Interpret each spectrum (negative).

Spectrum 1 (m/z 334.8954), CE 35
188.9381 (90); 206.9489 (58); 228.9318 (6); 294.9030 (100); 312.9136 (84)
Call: Reads as inorganic or metal-containing ion. Eluted at 16.7 min.

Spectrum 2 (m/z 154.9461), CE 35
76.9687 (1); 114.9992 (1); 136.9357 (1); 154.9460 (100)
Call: Reads as inorganic or metal-containing ion. Eluted at 16.8 min.

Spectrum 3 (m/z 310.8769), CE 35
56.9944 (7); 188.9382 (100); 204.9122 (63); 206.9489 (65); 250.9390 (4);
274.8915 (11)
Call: Reads as inorganic or metal-containing ion. Eluted at 16.8 min.

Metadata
Organism or sample type: Mus musculus
MS platform: Thermo Q Exactive Orbitrap
Study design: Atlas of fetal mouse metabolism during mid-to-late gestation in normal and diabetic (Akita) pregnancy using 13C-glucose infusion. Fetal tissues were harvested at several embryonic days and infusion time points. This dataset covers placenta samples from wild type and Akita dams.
Sample: method: HILIC, polarity switching, 13C-glucose tracing; genotype: wild type; material: placenta; chromatography: HILIC; SeQuant ZIC-HILIC (150 x 2.1mm,5um)
Dataset: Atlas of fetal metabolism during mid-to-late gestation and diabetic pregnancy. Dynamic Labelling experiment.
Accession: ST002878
